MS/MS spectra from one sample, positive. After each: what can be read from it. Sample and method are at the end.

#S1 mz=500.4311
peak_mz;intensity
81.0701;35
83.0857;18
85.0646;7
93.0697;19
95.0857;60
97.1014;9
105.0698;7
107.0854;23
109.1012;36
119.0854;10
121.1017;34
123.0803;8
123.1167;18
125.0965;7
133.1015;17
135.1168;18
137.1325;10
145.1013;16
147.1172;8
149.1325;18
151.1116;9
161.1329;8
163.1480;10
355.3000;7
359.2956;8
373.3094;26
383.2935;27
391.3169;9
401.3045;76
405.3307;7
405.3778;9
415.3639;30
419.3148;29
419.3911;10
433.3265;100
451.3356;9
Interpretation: Composition C29H58NO5+; not identified further. RT 686 s.
Peak assignments: 81.0701: C6H9+; 83.0857: C6H11+; 85.0646: C5H9O+; 93.0697: C7H9+; 95.0857: C7H11+; 97.1014: C7H13+; 105.0698: C8H9+; 107.0854: C8H11+; 109.1012: C8H13+; 119.0854: C9H11+; 121.1017: C9H13+; 123.0803: C8H11O+; 123.1167: C9H15+; 125.0965: C8H13O+; 135.1168: C10H15+; 137.1325: C10H17+; 147.1172: C11H15+; 149.1325: C11H17+; 151.1116: C10H15O+; 161.1329: C12H17+; 163.1480: C12H19+

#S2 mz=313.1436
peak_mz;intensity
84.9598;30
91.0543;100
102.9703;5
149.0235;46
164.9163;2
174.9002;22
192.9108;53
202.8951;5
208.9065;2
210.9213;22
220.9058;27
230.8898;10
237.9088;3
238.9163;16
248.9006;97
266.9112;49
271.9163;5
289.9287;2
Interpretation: Benzyl butyl phthalate, CCCCOC(=O)c1ccccc1C(=O)OCc1ccccc1 or a close isomer (C19H20O4, [M+H]+). Some main peaks are unassigned, so the spectrum may be mixed. RT 788 s.

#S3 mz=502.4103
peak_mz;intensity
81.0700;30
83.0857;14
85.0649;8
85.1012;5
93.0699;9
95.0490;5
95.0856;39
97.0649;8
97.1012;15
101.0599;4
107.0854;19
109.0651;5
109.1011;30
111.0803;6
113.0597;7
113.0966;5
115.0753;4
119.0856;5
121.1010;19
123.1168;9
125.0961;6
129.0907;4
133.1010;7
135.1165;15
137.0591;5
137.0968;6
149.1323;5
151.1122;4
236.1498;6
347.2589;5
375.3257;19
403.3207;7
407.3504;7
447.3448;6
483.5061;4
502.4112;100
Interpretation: Tentative composition C28H56NO6+. RT 693 s.
Peak assignments: 81.0700: C6H9+; 83.0857: C6H11+; 85.0649: C5H9O+; 85.1012: C6H13+; 93.0699: C7H9+; 95.0490: C6H7O+; 95.0856: C7H11+; 97.0649: C6H9O+; 97.1012: C7H13+; 101.0599: C5H9O2+; 107.0854: C8H11+; 109.0651: C7H9O+; 109.1011: C8H13+; 111.0803: C7H11O+; 113.0597: C6H9O2+; 113.0966: C7H13O+; 115.0753: C6H11O2+; 119.0856: C9H11+; 121.1010: C9H13+; 123.1168: C9H15+; 125.0961: C8H13O+; 129.0907: C7H13O2+; 135.1165: C10H15+; 137.0591: C8H9O2+; 137.0968: C9H13O+; 149.1323: C11H17+; 151.1122: C10H15O+; 236.1498: C10H22NO5+; 375.3257: C25H43O2+ loss of C3H13NO4; 403.3207: C26H43O3+ loss of C2H13NO3; 407.3504: C26H47O3+ loss of C2H9NO3; 502.4112: precursor

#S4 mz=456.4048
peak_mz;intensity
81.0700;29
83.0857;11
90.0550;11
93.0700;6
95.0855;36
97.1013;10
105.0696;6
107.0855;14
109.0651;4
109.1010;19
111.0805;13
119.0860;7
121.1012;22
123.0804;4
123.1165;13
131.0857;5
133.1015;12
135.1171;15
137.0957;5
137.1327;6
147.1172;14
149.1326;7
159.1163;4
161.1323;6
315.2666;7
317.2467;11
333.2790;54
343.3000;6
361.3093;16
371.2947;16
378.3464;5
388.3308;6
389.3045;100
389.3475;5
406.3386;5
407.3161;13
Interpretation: Ion C27H54NO4+, likely [M+NH4]+ of C27H50O4; structure open. A better scan would help confirm this. RT 675 s.
Peak assignments: 81.0700: C6H9+; 83.0857: C6H11+; 93.0700: C7H9+; 95.0855: C7H11+; 97.1013: C7H13+; 105.0696: C8H9+; 107.0855: C8H11+; 109.1010: C8H13+; 111.0805: C7H11O+; 119.0860: C9H11+; 121.1012: C9H13+; 123.1165: C9H15+; 131.0857: C10H11+; 135.1171: C10H15+; 137.0957: C9H13O+; 137.1327: C10H17+; 147.1172: C11H15+; 149.1326: C11H17+; 161.1323: C12H17+; 343.3000: C24H39O+ loss of C3H15NO3; 361.3093: C24H41O2+ loss of C3H13NO2

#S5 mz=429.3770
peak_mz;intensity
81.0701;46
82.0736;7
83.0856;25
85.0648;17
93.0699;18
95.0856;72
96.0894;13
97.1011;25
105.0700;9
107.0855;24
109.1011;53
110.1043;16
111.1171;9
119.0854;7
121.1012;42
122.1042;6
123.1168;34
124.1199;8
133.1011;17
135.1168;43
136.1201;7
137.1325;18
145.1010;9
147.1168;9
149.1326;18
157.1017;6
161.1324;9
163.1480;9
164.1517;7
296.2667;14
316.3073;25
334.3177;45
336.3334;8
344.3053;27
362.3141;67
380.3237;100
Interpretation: Fragments with one fitting formula: 163.1480 C12H19+, 161.1324 C12H17+, 157.1017 C12H13+, 149.1326 C11H17+, 147.1168 C11H15+, 137.1325 C10H17+, 135.1168 C10H15+, 123.1168 C9H15+, 121.1012 C9H13+, 119.0854 C9H11+, 111.1171 C8H15+, 109.1011 C8H13+, 107.0855 C8H11+, 105.0700 C8H9+, 97.1011 C7H13+, 95.0856 C7H11+, 93.0699 C7H9+, 85.0648 C5H9O+, 83.0856 C6H11+, 81.0701 C6H9+. RT 675 s.

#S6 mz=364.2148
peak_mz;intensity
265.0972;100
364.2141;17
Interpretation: Formula candidates: C17H34NO5S+, score 0.53. The first would be C17H33NO5S as [M+H]+. RT 697 s.

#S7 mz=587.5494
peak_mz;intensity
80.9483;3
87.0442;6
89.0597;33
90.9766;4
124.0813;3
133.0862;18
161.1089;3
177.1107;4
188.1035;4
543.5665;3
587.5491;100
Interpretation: Tentative composition C36H72N2NaO2+. Another ion of the same compound would help confirm this. RT 785 s.
Peak assignments: 87.0442: C4H7O2+; 587.5491: precursor

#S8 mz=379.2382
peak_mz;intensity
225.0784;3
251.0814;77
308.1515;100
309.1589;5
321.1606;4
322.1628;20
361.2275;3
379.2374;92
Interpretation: Tentatively 1,4-bis(pentylamino)anthracene-9,10-dione, CCCCCNc1ccc(NCCCCC)c2c1C(=O)c1ccccc1C2=O (C24H30N2O2, [M+H]+). Likely class: Anthracenes. RT 710 s.
Peak assignments: 251.0814: C15H11N2O2+ loss of C9H20; 308.1515: C19H20N2O2+•; 309.1589: C19H21N2O2+ loss of C5H10; 379.2374: precursor
Structure candidates for C24H30N2O2 [M+H]+, most likely first: 1,4-bis(pentylamino)anthracene-9,10-dione, CCCCCNc1ccc(NCCCCC)c2c1C(=O)c1ccccc1C2=O (50%); 1,4-bis(3-methylbutylamino)anthracene-9,10-dione, CC(C)CCNc1ccc(NCCC(C)C)c2c1C(=O)c1ccccc1C2=O (10%); something else (40%)

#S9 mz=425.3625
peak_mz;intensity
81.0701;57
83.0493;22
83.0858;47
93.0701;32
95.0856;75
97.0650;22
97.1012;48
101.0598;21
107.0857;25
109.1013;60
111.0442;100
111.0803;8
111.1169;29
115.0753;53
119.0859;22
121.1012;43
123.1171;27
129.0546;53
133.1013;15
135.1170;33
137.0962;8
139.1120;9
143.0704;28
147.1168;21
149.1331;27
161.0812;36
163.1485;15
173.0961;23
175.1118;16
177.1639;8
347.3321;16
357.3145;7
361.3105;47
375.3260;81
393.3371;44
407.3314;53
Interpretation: Tentative composition C26H49O4+. RT 696 s.
Peak assignments: 81.0701: C6H9+; 83.0493: C5H7O+; 83.0858: C6H11+; 93.0701: C7H9+; 95.0856: C7H11+; 97.0650: C6H9O+; 97.1012: C7H13+; 101.0598: C5H9O2+; 107.0857: C8H11+; 109.1013: C8H13+; 111.0442: C6H7O2+; 111.0803: C7H11O+; 111.1169: C8H15+; 115.0753: C6H11O2+; 119.0859: C9H11+; 121.1012: C9H13+; 123.1171: C9H15+; 129.0546: C6H9O3+; 135.1170: C10H15+; 137.0962: C9H13O+; 139.1120: C9H15O+; 143.0704: C7H11O3+; 147.1168: C11H15+; 149.1331: C11H17+; 161.0812: C7H13O4+; 163.1485: C12H19+; 173.0961: C12H13O+; 175.1118: C12H15O+; 177.1639: C13H21+; 347.3321: C24H43O+ loss of C2H6O3; 357.3145: C25H41O+ loss of CH8O3; 361.3105: C24H41O2+ loss of C2H8O2; 375.3260: C25H43O2+ loss of CH6O2; 393.3371: C25H45O3+ loss of CH4O

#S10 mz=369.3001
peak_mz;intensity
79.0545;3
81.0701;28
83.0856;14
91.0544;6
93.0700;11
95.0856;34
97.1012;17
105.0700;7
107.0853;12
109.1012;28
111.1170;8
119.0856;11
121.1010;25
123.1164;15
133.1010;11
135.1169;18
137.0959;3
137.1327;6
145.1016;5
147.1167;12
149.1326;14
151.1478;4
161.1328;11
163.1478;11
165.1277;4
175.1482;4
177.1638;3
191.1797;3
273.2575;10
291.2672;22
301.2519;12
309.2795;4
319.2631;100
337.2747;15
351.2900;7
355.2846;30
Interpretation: Ion C22H41O4+, likely [M+H]+ of C22H40O4; structure open. Likely class: Fatty Acyls. RT 674 s.
Peak assignments: 81.0701: C6H9+; 83.0856: C6H11+; 91.0544: C7H7+; 93.0700: C7H9+; 95.0856: C7H11+; 97.1012: C7H13+; 105.0700: C8H9+; 107.0853: C8H11+; 109.1012: C8H13+; 111.1170: C8H15+; 119.0856: C9H11+; 121.1010: C9H13+; 123.1164: C9H15+; 135.1169: C10H15+; 137.1327: C10H17+; 147.1167: C11H15+; 149.1326: C11H17+; 161.1328: C12H17+; 163.1478: C12H19+; 273.2575: C20H33+ loss of C2H8O4; 291.2672: C20H35O+ loss of C2H6O3; 301.2519: C21H33O+ loss of CH8O3; 319.2631: C21H35O2+ loss of CH6O2; 337.2747: C21H37O3+ loss of CH4O; 351.2900: C22H39O3+ loss of H2O; 355.2846: C21H39O4+ loss of CH2

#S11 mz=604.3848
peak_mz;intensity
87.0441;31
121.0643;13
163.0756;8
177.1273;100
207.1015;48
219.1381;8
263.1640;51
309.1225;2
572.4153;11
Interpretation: Likely Cc1cc(CCC(=O)OCCOCCOCCOC(=O)CCc2cc(C)c(O)c(C(C)(C)C)c2)cc(C(C)(C)C)c1O (C34H50O8, [M+NH4]+). Likely class: Benzene and substituted derivatives. RT 768 s.
Peak assignments: 87.0441: C4H7O2+; 121.0643: C8H9O+; 163.0756: C10H11O2+; 177.1273: C12H17O+ from *Cc1cc(C)c(O)c(C(C)(C)C)c1; 207.1015: C12H15O3+; 219.1381: C14H19O2+ from *C(=O)CCc1cc(C)c(O)c(C(C)(C)C)c1; 263.1640: C16H23O3+ from *CCOC(=O)CCc1cc(C)c(O)c(C(C)(C)C)c1
Structure candidates for C34H50O8 [M+NH4]+, most likely first: Cc1cc(CCC(=O)OCCOCCOCCOC(=O)CCc2cc(C)c(O)c(C(C)(C)C)c2)cc(C(C)(C)C)c1O (84%); something else (16%)

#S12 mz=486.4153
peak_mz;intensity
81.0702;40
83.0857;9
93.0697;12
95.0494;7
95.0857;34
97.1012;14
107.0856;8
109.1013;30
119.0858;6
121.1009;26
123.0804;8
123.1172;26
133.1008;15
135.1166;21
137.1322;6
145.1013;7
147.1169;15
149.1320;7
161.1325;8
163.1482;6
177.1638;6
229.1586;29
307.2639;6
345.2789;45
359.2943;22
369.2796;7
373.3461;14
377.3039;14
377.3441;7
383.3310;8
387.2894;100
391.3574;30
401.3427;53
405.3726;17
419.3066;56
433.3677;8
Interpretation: Ion C28H56NO5+, likely [M+NH4]+ of C28H52O5; structure open. RT 682 s.
Peak assignments: 81.0702: C6H9+; 83.0857: C6H11+; 93.0697: C7H9+; 95.0494: C6H7O+; 95.0857: C7H11+; 97.1012: C7H13+; 107.0856: C8H11+; 109.1013: C8H13+; 119.0858: C9H11+; 121.1009: C9H13+; 123.0804: C8H11O+; 123.1172: C9H15+; 135.1166: C10H15+; 137.1322: C10H17+; 147.1169: C11H15+; 149.1320: C11H17+; 161.1325: C12H17+; 163.1482: C12H19+; 177.1638: C13H21+; 229.1586: C16H21O+; 373.3461: C26H45O+ loss of C2H11NO4; 383.3310: C27H43O+ loss of CH13NO4; 391.3574: C26H47O2+ loss of C2H9NO3; 401.3427: C27H45O2+ loss of CH11NO3; 405.3726: C27H49O2+ loss of CH7NO3; 433.3677: C28H49O3+ loss of 2 H2O + NH3

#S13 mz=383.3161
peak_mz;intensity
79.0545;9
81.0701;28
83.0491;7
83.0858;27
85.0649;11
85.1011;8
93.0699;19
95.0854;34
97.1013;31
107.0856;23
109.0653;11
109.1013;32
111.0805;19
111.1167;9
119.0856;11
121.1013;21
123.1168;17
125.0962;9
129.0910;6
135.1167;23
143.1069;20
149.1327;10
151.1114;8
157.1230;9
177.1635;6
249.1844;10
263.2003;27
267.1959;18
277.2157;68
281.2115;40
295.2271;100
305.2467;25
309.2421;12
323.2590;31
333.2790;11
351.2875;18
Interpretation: Formula candidates: C23H43O4+, score 0.70. The first would be C23H42O4 as [M+H]+. Under C23H43O4+: peaks explained: 333.2790 C22H37O2+, 323.2590 C20H35O3+, 309.2421 C19H33O3+, 305.2467 C20H33O2+, 295.2271 C18H31O3+, 281.2115 C17H29O3+, 267.1959 C16H27O3+, 177.1635 C13H21+, 157.1230 C9H17O2+, 151.1114 C10H15O+, 149.1327 C11H17+, 143.1069 C8H15O2+, 135.1167 C10H15+, 129.0910 C7H13O2+, 125.0962 C8H13O+, 123.1168 C9H15+, 121.1013 C9H13+, 119.0856 C9H11+, 111.1167 C8H15+, 111.0805 C7H11O+, 109.1013 C8H13+, 109.0653 C7H9O+, 107.0856 C8H11+, 97.1013 C7H13+, 95.0854 C7H11+, 93.0699 C7H9+, 85.1011 C6H13+, 85.0649 C5H9O+, 83.0858 C6H11+, 83.0491 C5H7O+, 81.0701 C6H9+, 79.0545 C6H7+. RT 717 s.

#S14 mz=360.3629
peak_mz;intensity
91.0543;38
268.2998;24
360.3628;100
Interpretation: Cetalkonium, CCCCCCCCCCCCCCCC[N+](C)(C)Cc1ccccc1 or a close isomer (C25H46N, [M]+). Likely class: Benzene and substituted derivatives. RT 783 s.
Peak assignments: 91.0543: C7H7+; 268.2998: C18H38N+ loss of C7H8; 360.3628: precursor
Structure candidates for C25H46N [M]+, most likely first: Cetalkonium, CCCCCCCCCCCCCCCC[N+](C)(C)Cc1ccccc1 (97%); something else (3%)

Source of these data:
Source given for the study: environmental samples
Mass spectrometer: Q Exactive
Study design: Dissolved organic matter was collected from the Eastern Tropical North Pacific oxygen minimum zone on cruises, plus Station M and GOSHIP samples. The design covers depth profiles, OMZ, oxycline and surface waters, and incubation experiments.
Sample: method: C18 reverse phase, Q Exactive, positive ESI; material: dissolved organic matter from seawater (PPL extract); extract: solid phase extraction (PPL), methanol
Project: Lab ETNP 2017 and 2018
